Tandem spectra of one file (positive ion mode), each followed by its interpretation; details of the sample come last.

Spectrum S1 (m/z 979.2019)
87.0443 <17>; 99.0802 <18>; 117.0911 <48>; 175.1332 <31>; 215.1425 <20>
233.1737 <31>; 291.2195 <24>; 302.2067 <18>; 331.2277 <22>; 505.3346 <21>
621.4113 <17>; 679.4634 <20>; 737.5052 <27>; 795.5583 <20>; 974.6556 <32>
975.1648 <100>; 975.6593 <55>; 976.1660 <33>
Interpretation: By mass alone: 117.0911 C6H13O2+, 87.0443 C4H7O2+. No formula scored well. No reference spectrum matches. RT = 599 s

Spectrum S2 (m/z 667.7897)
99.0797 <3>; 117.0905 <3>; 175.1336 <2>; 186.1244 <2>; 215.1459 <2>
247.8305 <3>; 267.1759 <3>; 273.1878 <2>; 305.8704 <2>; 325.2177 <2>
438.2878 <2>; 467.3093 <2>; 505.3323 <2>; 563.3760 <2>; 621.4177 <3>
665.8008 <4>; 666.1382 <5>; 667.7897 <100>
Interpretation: Likely inorganic or metal-containing ion. This scan alone may not settle the call. Estimated probability 0.78. RT = 600 s

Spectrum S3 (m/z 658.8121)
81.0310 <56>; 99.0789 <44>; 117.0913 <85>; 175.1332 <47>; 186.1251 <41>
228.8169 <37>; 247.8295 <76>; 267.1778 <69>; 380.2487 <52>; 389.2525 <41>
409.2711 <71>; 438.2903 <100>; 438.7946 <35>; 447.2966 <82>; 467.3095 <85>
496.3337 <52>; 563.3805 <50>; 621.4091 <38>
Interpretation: By mass alone: 117.0913 C6H13O2+. No formula scored well. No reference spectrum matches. RT = 601 s

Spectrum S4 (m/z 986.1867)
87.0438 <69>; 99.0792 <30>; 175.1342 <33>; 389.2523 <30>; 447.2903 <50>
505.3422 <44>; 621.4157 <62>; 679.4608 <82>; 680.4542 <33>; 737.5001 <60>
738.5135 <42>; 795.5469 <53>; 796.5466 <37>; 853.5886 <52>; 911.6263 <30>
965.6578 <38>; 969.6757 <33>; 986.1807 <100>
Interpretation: By mass alone: 87.0438 C4H7O2+. No formula scored well. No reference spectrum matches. RT = 602 s

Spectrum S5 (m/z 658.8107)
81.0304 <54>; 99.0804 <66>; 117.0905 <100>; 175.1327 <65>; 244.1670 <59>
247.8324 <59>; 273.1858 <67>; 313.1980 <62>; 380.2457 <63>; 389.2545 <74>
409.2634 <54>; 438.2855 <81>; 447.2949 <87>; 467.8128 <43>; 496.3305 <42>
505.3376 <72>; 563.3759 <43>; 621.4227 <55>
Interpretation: By mass alone: 99.0804 C6H11O+. No formula scored well. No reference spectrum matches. RT = 602 s

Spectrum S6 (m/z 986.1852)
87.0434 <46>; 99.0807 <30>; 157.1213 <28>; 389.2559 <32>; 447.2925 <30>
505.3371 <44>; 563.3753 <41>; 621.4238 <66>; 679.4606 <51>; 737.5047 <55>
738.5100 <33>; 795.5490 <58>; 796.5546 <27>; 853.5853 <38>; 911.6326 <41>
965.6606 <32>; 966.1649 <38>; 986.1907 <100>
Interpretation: By mass alone: 99.0807 C6H11O+, 87.0434 C4H7O2+. No formula scored well. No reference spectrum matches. RT = 603 s

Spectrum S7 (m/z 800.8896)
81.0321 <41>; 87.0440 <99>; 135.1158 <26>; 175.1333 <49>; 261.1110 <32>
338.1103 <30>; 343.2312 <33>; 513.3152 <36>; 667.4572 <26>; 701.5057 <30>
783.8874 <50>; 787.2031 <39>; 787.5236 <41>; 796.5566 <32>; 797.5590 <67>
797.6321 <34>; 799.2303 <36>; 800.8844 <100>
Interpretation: By mass alone: 135.1158 C10H15+, 87.0440 C4H7O2+. No formula scored well. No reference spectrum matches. RT = 603 s

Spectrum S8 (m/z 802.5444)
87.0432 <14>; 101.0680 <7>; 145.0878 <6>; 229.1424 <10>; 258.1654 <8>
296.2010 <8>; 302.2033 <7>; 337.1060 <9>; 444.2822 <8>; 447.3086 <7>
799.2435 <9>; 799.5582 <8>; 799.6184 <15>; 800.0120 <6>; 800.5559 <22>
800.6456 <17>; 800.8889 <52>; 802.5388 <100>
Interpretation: By mass alone: 87.0432 C4H7O2+. No formula scored well. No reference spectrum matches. RT = 607 s

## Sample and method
Organism: Homo sapiens
Mass spectrometer: maXis
Preparation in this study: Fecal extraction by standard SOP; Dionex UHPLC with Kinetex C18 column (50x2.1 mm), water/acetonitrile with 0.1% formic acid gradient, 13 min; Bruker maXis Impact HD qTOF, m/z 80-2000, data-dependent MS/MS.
Run details: material: feces
Study: Danone fermentation study
Tags: fecal, fermentation, fermented foods
Repository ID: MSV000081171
